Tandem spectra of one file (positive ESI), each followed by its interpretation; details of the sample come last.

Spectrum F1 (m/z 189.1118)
57.034, 0.065 (C3H5O+);
61.040, 0.221;
69.034, 0.099 (C4H5O+);
81.070, 0.120 (C6H9+);
83.049, 0.122 (C5H7O+);
84.044, 0.064;
84.960, 0.070;
86.060, 0.083;
87.044, 0.228 (C4H7O2+);
93.070, 0.162 (C7H9+ loss of C2H8O4);
95.049, 1.000 (C6H7O+ loss of C3H10O3);
96.052, 0.068;
97.065, 0.079 (C6H9O+ loss of C3H8O3);
99.044, 0.100 (C5H7O2+ loss of C4H10O2);
100.076, 0.070;
101.060, 0.144 (C5H9O2+ loss of C4H8O2);
109.065, 0.376 (C7H9O+ loss of C2H8O3);
111.080, 0.162 (C7H11O+ loss of C2H6O3);
113.060, 0.208 (C6H9O2+ loss of C3H8O2);
115.039, 0.108 (C5H7O3+ loss of C4H10O);
125.060, 0.204 (C7H9O2+ loss of C2H8O2);
129.054, 0.067 (C6H9O3+ loss of C3H8O);
131.070, 0.088 (C6H11O3+ loss of C3H6O);
135.080, 0.086;
142.123, 0.391;
144.102, 0.081;
153.091, 0.463 (C9H13O2+ loss of 2 H2O);
171.101, 0.080 (C9H15O3+ loss of H2O)
What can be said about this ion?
C9H17O4+; most likely C9H16O4 as [M+H]+. No structure assigned. RT = 0.4 min

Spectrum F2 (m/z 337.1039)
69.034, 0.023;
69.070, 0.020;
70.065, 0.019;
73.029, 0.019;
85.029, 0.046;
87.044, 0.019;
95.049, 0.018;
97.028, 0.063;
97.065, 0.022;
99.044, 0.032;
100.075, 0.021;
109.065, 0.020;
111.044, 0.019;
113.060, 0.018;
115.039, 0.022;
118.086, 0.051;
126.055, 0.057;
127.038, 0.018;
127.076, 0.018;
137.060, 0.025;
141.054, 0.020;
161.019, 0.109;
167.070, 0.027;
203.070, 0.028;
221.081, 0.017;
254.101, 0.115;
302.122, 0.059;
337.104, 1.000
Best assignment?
Small ions: 127.076 C7H11O2+, 118.086 C5H12NO2+, 115.039 C5H7O3+, 87.044 C4H7O2+, 85.029 C4H5O2+, 73.029 C3H5O2+, 70.065 C4H8N+, 69.070 C5H9+. Commonly read as 70.065 (proline immonium), though other structures fit. Ranked ion formulas (unconfirmed): C15H17N2O7+ (94% of fragment height). RT = 0.4 min

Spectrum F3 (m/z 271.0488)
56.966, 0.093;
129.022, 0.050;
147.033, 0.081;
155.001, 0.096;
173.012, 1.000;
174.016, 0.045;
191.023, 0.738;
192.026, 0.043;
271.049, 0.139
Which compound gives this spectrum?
Likely metal adduct ion. RT = 0.5 min

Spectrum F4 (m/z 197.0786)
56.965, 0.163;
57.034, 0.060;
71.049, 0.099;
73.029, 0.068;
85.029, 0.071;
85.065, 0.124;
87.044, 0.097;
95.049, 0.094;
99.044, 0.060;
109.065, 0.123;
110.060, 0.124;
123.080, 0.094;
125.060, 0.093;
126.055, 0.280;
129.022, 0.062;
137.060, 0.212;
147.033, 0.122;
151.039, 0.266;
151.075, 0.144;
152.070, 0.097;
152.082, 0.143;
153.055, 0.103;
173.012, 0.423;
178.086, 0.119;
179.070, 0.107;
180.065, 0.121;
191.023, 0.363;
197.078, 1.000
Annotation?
Tentative composition C8H14NaO4+. A better scan would help confirm this. RT = 0.5 min

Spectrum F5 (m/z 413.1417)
70.065, 0.010;
85.028, 0.042 (C4H5O2+);
97.028, 0.035 (C5H5O2+);
98.045, 0.008;
99.044, 0.013 (C5H7O2+);
100.112, 0.041;
103.039, 0.035 (C4H7O3+);
118.086, 0.039;
120.081, 0.012;
127.039, 0.014 (C6H7O3+);
139.048, 0.012;
140.068, 0.077;
145.049, 0.010 (C6H9O4+);
165.053, 0.020 (C7H10NaO3+);
173.011, 0.011;
185.042, 0.055 (C6H10NaO5+);
205.047, 0.094 (C9H10NaO4+);
210.075, 0.010;
222.074, 0.014;
225.071, 0.010;
234.099, 0.017;
250.079, 0.058 (C11H15NaO5+•);
251.088, 0.142 (C11H16NaO5+);
262.129, 0.011;
266.076, 0.013;
280.141, 0.079;
338.120, 0.009;
413.142, 1.000 (precursor)
Annotation?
Tentative composition C17H26NaO10+. RT = 0.5 min

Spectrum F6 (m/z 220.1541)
56.050, 0.094 (C3H6N+);
73.029, 0.071 (C3H5O2+);
74.060, 1.000 (C3H8NO+);
81.034, 0.043 (C5H5O+);
85.028, 0.040 (C4H5O2+);
97.065, 0.042 (C6H9O+);
99.044, 0.057 (C5H7O2+);
101.060, 0.050 (C5H9O2+);
125.060, 0.052 (C7H9O2+ loss of C3H13NO2);
139.075, 0.068 (C8H11O2+ loss of C2H11NO2);
141.055, 0.124;
167.070, 0.109;
185.081, 0.135
What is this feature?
Tentative composition C10H22NO4+. RT = 0.5 min

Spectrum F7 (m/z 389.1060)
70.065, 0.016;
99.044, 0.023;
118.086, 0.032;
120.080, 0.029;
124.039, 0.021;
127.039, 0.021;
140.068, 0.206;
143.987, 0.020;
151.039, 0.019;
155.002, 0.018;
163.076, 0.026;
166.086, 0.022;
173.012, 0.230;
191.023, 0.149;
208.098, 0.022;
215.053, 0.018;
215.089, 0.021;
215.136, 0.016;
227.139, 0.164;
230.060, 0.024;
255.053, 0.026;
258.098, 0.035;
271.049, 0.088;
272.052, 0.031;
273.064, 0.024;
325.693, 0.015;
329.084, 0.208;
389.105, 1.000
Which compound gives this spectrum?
Losses from the precursor: C2H4O2 to 329.084. Small ions: 120.080 C8H10N+, 118.086 C5H12NO2+, 70.065 C4H8N+. RT = 0.5 min

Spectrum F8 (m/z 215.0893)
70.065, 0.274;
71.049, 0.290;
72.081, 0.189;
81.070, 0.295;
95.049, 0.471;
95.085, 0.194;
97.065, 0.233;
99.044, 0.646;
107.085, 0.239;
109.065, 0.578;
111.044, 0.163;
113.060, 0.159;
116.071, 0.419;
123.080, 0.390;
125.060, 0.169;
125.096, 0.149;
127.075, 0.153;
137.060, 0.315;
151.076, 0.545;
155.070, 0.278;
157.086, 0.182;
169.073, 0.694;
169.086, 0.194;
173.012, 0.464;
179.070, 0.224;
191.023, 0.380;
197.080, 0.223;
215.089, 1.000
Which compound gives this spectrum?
Losses from the precursor: H2O to 197.080. Small ions: 72.081 C4H10N+, 70.065 C4H8N+. Commonly read as 70.065 (proline immonium), though other structures fit. RT = 0.5 min

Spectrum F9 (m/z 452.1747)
57.034, 0.189 (C3H5O+);
61.029, 0.073 (C2H5O2+);
69.034, 0.386 (C4H5O+);
73.029, 0.241 (C3H5O2+);
85.029, 0.531 (C4H5O2+);
87.044, 0.337 (C4H7O2+);
97.028, 0.617 (C5H5O2+);
109.028, 0.401 (C6H5O2+);
115.039, 0.942 (C5H7O3+);
127.039, 0.157 (C6H7O3+);
133.049, 0.596 (C5H9O4+);
137.060, 0.100 (C8H9O2+);
141.055, 1.000 (C7H9O3+);
145.050, 0.183 (C6H9O4+);
150.076, 0.134 (C5H12NO4+);
151.075, 0.183 (C9H11O2+);
165.055, 0.262 (C9H9O3+);
177.054, 0.154 (C10H9O3+);
181.086, 0.071 (C10H13O3+);
193.050, 0.062 (C10H9O4+);
207.066, 0.120 (C11H11O4+);
219.066, 0.155 (C12H11O4+);
225.112, 0.158 (C12H17O4+);
237.075, 0.198 (C12H13O5+);
255.123, 0.072 (C13H19O5+);
267.085, 0.064
Identity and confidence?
Tentatively COc1cc(OC2OC(COC3OCC(O)(CO)C3O)C(O)C(O)C2O)ccc1O or a related isomer (C18H26O12, [M+NH4]+). RT = 0.5 min.
Chance of each structure for C18H26O12 [M+NH4]+: COc1cc(OC2OC(COC3OCC(O)(CO)C3O)C(O)C(O)C2O)ccc1O, p=32%; COc1cc(OC2OC(CO)C(O)C(O)C2OC2OCC(O)(CO)C2O)ccc1O, p=5%; not listed, p=63%

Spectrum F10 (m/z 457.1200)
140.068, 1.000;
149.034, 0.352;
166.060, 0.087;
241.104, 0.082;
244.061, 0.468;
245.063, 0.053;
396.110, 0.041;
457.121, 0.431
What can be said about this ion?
Ranked ion formulas (unconfirmed): C17H21N4O11+ (90% of fragment height). RT = 0.5 min

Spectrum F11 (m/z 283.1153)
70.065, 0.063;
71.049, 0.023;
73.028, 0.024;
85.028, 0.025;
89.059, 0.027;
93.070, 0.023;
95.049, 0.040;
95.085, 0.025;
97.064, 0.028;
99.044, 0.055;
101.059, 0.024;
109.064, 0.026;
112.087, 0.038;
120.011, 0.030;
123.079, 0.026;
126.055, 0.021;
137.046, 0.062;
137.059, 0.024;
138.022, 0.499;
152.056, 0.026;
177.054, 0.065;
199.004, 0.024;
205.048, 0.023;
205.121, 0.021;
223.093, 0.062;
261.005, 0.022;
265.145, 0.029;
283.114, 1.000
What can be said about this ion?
Losses from the precursor: C2H4O2 to 223.093. Small ions: 95.085 C7H11+, 89.059 C4H9O2+, 70.065 C4H8N+. RT = 0.5 min

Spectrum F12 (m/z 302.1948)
69.034, 0.054 (C4H5O+);
85.028, 0.082 (C4H5O2+);
85.065, 0.083 (C5H9O+);
89.023, 0.061 (C3H5O3+);
95.049, 0.061 (C6H7O+);
97.028, 0.055 (C5H5O2+);
97.064, 0.052 (C6H9O+);
99.044, 0.070 (C5H7O2+);
102.091, 0.058 (C5H12NO+);
111.044, 0.057 (C6H7O2+);
123.044, 0.340 (C7H7O2+);
123.116, 0.051 (C9H15+);
137.060, 0.116 (C8H9O2+);
139.039, 0.281 (C7H7O3+);
145.049, 0.245 (C6H9O4+);
147.044, 0.187 (C9H7O2+);
151.039, 0.945 (C8H7O3+);
162.076, 0.225 (C6H12NO4+);
163.039, 0.077 (C9H7O3+);
165.054, 0.124 (C9H9O3+);
167.070, 0.048;
173.012, 0.048;
177.054, 0.061;
181.049, 0.125;
193.049, 0.078;
202.107, 0.825 (C9H16NO4+);
203.110, 0.078;
302.195, 1.000 (precursor)
Identity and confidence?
Tentative composition C15H28NO5+. RT = 0.5 min.
Chance of each structure for C15H27NO5 [M+H]+: CC1(C)CC(O)CC(C)(C)N1CCOC(=O)CCC(=O)O, p=22%; CC1(C)CC(O)CC(C)(C)N1CCOC(=O)CCOC=O, p=8%; not listed, p=70%

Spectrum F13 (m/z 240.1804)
59.050, 0.048 (C3H7O+);
89.060, 0.621 (C4H9O2+);
99.044, 0.046 (C5H7O2+);
105.033, 0.075;
107.070, 0.074 (C4H11O3+ (*OCCOCCO));
133.086, 0.337;
151.096, 0.049 (C6H15O4+ (*OCCOCCOCCO));
163.075, 0.094;
177.112, 0.071 (C8H17O4+ loss of C2H9NO);
179.068, 0.185;
195.123, 1.000 (C8H19O5+ loss of C2H7N);
196.126, 0.111
Annotation?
[M+NH4]+ of C10H22O5, probably 3,6,9,12-Tetraoxatetradecan-1-ol, CCOCCOCCOCCOCCO. Class: Organooxygen compounds. RT = 0.5 min.
Chance of each structure for C10H22O5 [M+NH4]+: 3,6,9,12-Tetraoxatetradecan-1-ol, CCOCCOCCOCCOCCO, p=70%; not listed, p=30%

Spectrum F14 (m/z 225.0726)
83.049, 0.277 (C5H7O+);
89.060, 0.246 (C4H9O2+);
93.070, 0.214 (C7H9+);
95.049, 0.410 (C6H7O+);
97.065, 0.238 (C6H9O+);
99.044, 0.424 (C5H7O2+);
101.060, 0.228 (C5H9O2+);
109.065, 0.310 (C7H9O+);
119.049, 0.269 (C8H7O+);
119.086, 0.246;
121.065, 0.284 (C8H9O+);
123.080, 0.304;
126.055, 0.414;
136.052, 0.237 (C8H8O2+•);
137.060, 0.209 (C8H9O2+ loss of CH5NaO3);
139.075, 0.303 (C8H11O2+ loss of CH3NaO3);
149.096, 0.256;
151.075, 0.686 (C9H11O2+ loss of H3NaO3);
165.053, 0.680 (C7H10NaO3+ loss of C2H4O2);
167.070, 0.261 (C9H11O3+ loss of H3NaO2);
178.086, 0.306;
180.065, 0.215;
195.123, 0.245;
207.099, 0.234;
207.137, 0.329;
208.097, 0.237;
208.133, 0.467;
225.072, 1.000 (precursor)
Identity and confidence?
C9H14NaO5+; most likely C9H14O5 as [M+Na]+. No structure assigned. RT = 0.5 min

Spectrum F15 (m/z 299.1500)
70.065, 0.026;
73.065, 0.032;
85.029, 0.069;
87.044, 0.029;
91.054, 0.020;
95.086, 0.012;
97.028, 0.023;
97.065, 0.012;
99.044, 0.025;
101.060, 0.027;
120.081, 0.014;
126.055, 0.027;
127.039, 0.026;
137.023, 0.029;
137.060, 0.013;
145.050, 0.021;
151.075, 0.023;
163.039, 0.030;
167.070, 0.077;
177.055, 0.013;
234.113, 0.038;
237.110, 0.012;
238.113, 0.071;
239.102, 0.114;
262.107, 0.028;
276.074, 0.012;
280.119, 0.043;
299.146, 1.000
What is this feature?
Small ions: 120.081 C8H10N+, 95.086 C7H11+, 91.054 C7H7+, 87.044 C4H7O2+, 85.029 C4H5O2+, 70.065 C4H8N+. Commonly read as 91.054 (benzyl or tropylium), 70.065 (proline immonium), though other structures fit. RT = 0.5 min

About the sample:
Species: Homo sapiens
Instrument: Q Exactive
Study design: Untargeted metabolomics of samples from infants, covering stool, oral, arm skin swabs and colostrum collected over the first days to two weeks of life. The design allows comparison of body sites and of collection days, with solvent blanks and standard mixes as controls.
This injection: time: day 6; method: C18 reverse phase, positive ESI, Q Exactive; material: oral cavity swab; extract: ethanol-water (9:1)
